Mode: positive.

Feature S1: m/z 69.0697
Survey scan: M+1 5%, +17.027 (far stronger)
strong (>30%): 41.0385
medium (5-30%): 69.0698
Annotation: Best ion formula, uncertain: C5H9+. tR 329 s. Energy setting: 50.
Ranked candidates for C5H10O [M+H-H2O]+: 0.11 2-methyl-3-buten-2-ol, C=CC(C)(C)O | 0.04 PRENOL, CC(C)=CCO | 0.85 something else
Annotated peaks: 41.0385 = C3H5+ (loss of C2H4) | 69.0698 = C5H9+ precursor

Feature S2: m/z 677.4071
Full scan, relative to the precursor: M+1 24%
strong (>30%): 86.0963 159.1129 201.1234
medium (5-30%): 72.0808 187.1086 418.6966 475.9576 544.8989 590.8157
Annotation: Fragments with one fitting formula: 159.1129 C7H15N2O2+, 86.0963 C5H12N+, 72.0808 C4H10N+. Formula candidates: C30H57N6O11+ 0.13. tR 329 s. Energy setting: 50.

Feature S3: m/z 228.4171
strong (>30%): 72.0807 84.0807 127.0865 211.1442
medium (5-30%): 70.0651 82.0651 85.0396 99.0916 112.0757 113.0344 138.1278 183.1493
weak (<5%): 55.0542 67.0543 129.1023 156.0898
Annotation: Not annotated. The spectrum may be mixed. tR 329 s. Energy setting: 50.

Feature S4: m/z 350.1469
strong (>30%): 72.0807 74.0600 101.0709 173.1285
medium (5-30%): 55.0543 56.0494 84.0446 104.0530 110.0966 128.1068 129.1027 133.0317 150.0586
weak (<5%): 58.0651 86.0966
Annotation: Tentatively Pro-Val-Pro, CC(C)C(NC(=O)C1CCCN1)C(=O)N1CCCC1C(=O)O or a related isomer (C15H25N3O4, [M+K]+). This ion alone may not settle the call. The spectrum may be mixed. tR 329 s. Energy setting: 50.
Annotated peaks: 55.0543 = C4H7+ | 56.0494 = C3H6N+ | 58.0651 = C3H8N+ | 72.0807 = C4H10N+ | 74.0600 = C3H8NO+ | 84.0446 = C4H6NO+ | 86.0966 = C5H12N+ | 101.0709 = C4H9N2O+ | 110.0966 = C7H12N+ | 128.1068 = C7H14NO+ | 129.1027 = C6H13N2O+ | 173.1285 = C8H17N2O2+

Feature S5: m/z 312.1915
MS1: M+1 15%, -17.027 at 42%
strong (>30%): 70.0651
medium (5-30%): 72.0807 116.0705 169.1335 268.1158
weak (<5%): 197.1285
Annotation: Tentatively Pro-Val-Pro, CC(C)C(NC(=O)C1CCCN1)C(=O)N1CCCC1C(=O)O or a related isomer (C15H25N3O4, [M+H]+). Class: Carboxylic acids and derivatives. tR 329 s. Energy setting: 50.
Ranked candidates for C15H25N3O4 [M+H]+: 0.64 Pro-Val-Pro, CC(C)C(NC(=O)C1CCCN1)C(=O)N1CCCC1C(=O)O | 0.06 Val-pro-pro, CC(C)C(N)C(=O)N1CCCC1C(=O)N1CCCC1C(=O)O | 0.30 something else
Annotated peaks: 70.0651 = C4H8N+ | 72.0807 = C4H10N+ | 116.0705 = C5H10NO2+ | 169.1335 = C9H17N2O+ | 197.1285 = C10H17N2O2+

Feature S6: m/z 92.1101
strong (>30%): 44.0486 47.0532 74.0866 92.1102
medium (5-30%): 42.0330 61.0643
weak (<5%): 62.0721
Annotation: Neutral losses: C2H7N to 47.0532. tR 330 s. Energy setting: 50.

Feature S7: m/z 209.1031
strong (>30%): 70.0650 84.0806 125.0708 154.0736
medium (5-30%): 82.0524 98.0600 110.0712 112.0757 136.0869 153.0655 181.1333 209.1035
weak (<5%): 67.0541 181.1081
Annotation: Best ion formula, uncertain: C9H13N4O2+. The spectrum may be mixed. tR 330 s. Energy setting: 50.
Annotated peaks: 67.0541 = C5H7+ | 70.0650 = C4H8N+ | 84.0806 = C5H10N+ | 98.0600 = C5H8NO+ | 110.0712 = C5H8N3+ (loss of C4H5NO2) | 125.0708 = C6H9N2O+ (loss of C3H4N2O) | 136.0869 = C7H10N3+ (loss of C2H3NO2) | 153.0655 = C7H9N2O2+ (loss of C2H4N2) | 154.0736 = C7H10N2O2+• | 181.1081 = C8H13N4O+ (loss of CO) | 209.1035 = C9H13N4O2+ precursor

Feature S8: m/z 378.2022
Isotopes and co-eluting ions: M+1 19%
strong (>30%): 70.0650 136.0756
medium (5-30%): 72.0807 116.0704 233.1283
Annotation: Tentatively Pro-Tyr-Val, CC(C)C(NC(=O)C(Cc1ccc(O)cc1)NC(=O)C1CCCN1)C(=O)O or a related isomer (C19H27N3O5, [M+H]+). tR 330 s. Energy setting: 50.
Ranked candidates for C19H27N3O5 [M+H]+: 0.20 Pro-Tyr-Val, CC(C)C(NC(=O)C(Cc1ccc(O)cc1)NC(=O)C1CCCN1)C(=O)O | 0.07 Val-Tyr-Pro, CC(C)C(N)C(=O)NC(Cc1ccc(O)cc1)C(=O)N1CCCC1C(=O)O | 0.06 Tyr-Val-Pro, CC(C)C(NC(=O)C(N)Cc1ccc(O)cc1)C(=O)N1CCCC1C(=O)O | 0.67 something else
Annotated peaks: 70.0650 = C4H8N+ | 72.0807 = C4H10N+ | 116.0704 = C5H10NO2+ | 136.0756 = C8H10NO+ | 233.1283 = C13H17N2O2+

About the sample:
Source: Escherichia coli
MS platform: Thermo Orbitrap Exploris 240
Material: culture supernatant
Treatment: untreated growth control
Strain: clinical isolate
Time: 2 h
Sample: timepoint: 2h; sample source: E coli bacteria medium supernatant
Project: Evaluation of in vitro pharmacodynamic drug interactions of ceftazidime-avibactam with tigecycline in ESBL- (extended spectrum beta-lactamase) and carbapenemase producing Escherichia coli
